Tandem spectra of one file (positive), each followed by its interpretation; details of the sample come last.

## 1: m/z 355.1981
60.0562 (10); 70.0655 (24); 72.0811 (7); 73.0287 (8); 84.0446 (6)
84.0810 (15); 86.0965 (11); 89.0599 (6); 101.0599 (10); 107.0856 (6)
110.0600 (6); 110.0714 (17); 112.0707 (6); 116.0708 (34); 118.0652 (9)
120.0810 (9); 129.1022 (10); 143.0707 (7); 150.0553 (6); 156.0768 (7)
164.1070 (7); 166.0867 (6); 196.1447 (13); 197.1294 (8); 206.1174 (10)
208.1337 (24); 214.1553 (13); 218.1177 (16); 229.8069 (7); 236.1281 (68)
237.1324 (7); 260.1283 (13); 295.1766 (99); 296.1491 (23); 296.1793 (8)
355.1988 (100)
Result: Mass differences fit C2H4O2 to 295.1766. By mass alone: 166.0867 C9H12NO2+, 164.1070 C10H14NO+, 156.0768 C6H10N3O2+, 143.0707 C7H11O3+, 129.1022 C6H13N2O+, 120.0810 C8H10N+, 118.0652 C8H8N+, 116.0708 C5H10NO2+, 110.0714 C5H8N3+, 110.0600 C6H8NO+, 107.0856 C8H11+, 101.0599 C5H9O2+, 89.0599 C4H9O2+, 86.0965 C5H12N+, 84.0810 C5H10N+, 84.0446 C4H6NO+, 73.0287 C3H5O2+, 72.0811 C4H10N+, 70.0655 C4H8N+. Tentative formulas, best first: C16H27N4O5+ (score 0.31, explains 97%). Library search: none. Eluted at 1.5 min.

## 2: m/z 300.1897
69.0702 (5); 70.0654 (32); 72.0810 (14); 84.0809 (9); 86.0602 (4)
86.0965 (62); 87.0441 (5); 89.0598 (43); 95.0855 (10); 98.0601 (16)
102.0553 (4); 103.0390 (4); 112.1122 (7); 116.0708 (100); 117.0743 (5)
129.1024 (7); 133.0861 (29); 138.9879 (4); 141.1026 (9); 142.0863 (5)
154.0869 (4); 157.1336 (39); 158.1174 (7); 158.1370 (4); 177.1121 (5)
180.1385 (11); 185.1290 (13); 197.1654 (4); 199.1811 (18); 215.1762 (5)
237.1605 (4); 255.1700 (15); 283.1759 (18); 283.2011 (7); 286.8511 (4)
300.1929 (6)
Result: By mass alone: 158.1174 C8H16NO2+, 157.1336 C8H17N2O+, 133.0861 C6H13O3+, 129.1024 C6H13N2O+, 116.0708 C5H10NO2+, 112.1122 C7H14N+, 98.0601 C5H8NO+, 95.0855 C7H11+, 89.0598 C4H9O2+, 86.0965 C5H12N+, 84.0809 C5H10N+, 72.0810 C4H10N+, 70.0654 C4H8N+, 69.0702 C5H9+. No confident formula. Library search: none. Eluted at 1.5 min.

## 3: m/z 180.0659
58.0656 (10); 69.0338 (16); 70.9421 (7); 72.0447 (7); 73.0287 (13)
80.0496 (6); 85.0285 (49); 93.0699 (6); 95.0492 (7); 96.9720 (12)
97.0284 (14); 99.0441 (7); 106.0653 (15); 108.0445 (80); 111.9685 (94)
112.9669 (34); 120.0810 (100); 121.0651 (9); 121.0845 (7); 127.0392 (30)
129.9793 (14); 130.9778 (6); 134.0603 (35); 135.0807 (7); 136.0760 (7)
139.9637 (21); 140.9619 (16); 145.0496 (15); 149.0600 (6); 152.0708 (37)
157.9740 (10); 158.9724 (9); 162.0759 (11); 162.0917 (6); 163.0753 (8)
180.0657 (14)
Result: Mass differences fit CO to 152.0708, CH2O2 to 134.0603, C2H2O3 to 106.0653. By mass alone: 152.0708 C8H10NO2+, 136.0760 C8H10NO+, 127.0392 C6H7O3+, 121.0651 C8H9O+, 120.0810 C8H10N+, 108.0445 C6H6NO+, 106.0653 C7H8N+, 99.0441 C5H7O2+, 97.0284 C5H5O2+, 95.0492 C6H7O+, 93.0699 C7H9+, 85.0285 C4H5O2+, 80.0496 C5H6N+, 73.0287 C3H5O2+, 72.0447 C3H6NO+, 69.0338 C4H5O+, 58.0656 C3H8N+. No confident formula. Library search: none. Eluted at 1.5 min.

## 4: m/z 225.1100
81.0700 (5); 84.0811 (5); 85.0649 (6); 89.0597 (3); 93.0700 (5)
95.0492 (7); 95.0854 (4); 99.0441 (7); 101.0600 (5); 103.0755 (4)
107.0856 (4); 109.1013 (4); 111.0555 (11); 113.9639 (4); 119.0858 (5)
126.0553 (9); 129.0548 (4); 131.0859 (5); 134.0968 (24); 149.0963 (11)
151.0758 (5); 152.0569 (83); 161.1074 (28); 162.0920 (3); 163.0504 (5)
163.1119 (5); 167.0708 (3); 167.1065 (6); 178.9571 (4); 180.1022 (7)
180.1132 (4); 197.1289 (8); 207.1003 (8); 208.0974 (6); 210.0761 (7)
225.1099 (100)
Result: Ion formula probably C10H18NaO4+. A better scan would help confirm this. Eluted at 1.5 min.

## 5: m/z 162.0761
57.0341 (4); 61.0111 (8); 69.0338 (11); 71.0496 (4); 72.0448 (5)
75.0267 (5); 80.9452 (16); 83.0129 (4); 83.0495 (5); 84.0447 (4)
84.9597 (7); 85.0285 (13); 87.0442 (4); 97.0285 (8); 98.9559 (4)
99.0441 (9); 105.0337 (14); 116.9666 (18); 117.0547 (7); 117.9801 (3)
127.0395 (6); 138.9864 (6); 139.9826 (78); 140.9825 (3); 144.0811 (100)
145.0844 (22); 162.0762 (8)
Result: Composition C6H12NO4+; not identified further. This ion alone may not settle the call. Some main peaks are unassigned, so the spectrum may be mixed. Eluted at 1.5 min.

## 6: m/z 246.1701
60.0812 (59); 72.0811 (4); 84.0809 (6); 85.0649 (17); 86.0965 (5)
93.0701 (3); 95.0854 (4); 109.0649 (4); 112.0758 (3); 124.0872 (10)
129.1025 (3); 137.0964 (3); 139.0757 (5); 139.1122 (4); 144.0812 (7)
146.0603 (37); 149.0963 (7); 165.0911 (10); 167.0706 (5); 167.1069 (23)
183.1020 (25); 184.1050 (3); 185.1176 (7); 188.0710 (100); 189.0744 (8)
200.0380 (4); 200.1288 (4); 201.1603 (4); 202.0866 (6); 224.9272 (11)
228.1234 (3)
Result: Composition C12H24NO4+; not identified further. A better scan would help confirm this. Some main peaks are unassigned, so the spectrum may be mixed. Eluted at 1.6 min.

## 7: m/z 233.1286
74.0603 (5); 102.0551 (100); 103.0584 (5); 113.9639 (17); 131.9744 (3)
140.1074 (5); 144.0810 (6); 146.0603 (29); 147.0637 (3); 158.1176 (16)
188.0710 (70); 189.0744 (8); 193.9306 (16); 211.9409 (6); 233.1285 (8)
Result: Likely 2-(dimethylamino)-3-(1H-indol-3-yl)propanoic acid, CN(C)C(Cc1c[nH]c2ccccc12)C(=O)O (C13H16N2O2, [M+H]+). Confidence 0.71. Eluted at 1.6 min.
Chance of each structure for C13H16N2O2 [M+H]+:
- 2-(dimethylamino)-3-(1H-indol-3-yl)propanoic acid, CN(C)C(Cc1c[nH]c2ccccc12)C(=O)O, p=0.71
- not listed, p=0.29
Annotated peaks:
- 233.1285: C13H17N2O2+ precursor
- 188.0710: C11H10NO2+ (C2H7N lost)
- 146.0603: C9H8NO+ (C4H9NO lost)
- 144.0810: C10H10N+ (C3H7NO2 lost)
- 140.1074: C8H14NO+ (C5H3NO lost)
- 102.0551: C4H8NO2+ (*C(C(=O)O)N(C)C)
- 74.0603: C3H8NO+

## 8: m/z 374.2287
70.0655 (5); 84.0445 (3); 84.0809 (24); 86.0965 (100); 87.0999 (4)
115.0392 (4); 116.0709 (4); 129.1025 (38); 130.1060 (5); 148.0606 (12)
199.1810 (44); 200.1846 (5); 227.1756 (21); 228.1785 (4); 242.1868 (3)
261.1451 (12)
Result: [M+H]+ of C17H31N3O6; a weak lead is Ile-Ile-Glu, CCC(C)C(N)C(=O)NC(C(=O)NC(CCC(=O)O)C(=O)O)C(C)CC or something close to it. Confidence 0.51. Eluted at 1.6 min.
Chance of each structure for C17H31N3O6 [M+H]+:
- Ile-Ile-Glu, CCC(C)C(N)C(=O)NC(C(=O)NC(CCC(=O)O)C(=O)O)C(C)CC, p=0.16
- Leu-Leu-Glu, CC(C)CC(N)C(=O)NC(CC(C)C)C(=O)NC(CCC(=O)O)C(=O)O, p=0.10
- Ile-Leu-Glu, CCC(C)C(N)C(=O)NC(CC(C)C)C(=O)NC(CCC(=O)O)C(=O)O, p=0.07
- Leu-Ile-Glu, CCC(C)C(NC(=O)C(N)CC(C)C)C(=O)NC(CCC(=O)O)C(=O)O, p=0.05
- not listed, p=0.62
Annotated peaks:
- 261.1451: C11H21N2O5+
- 227.1756: C12H23N2O2+
- 199.1810: C11H23N2O+
- 148.0606: C5H10NO4+
- 129.1025: C6H13N2O+
- 116.0709: C5H10NO2+
- 115.0392: C5H7O3+
- 86.0965: C5H12N+
- 84.0809: C5H10N+
- 70.0655: C4H8N+

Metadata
Organism: Homo sapiens
Instrument: Q Exactive
Study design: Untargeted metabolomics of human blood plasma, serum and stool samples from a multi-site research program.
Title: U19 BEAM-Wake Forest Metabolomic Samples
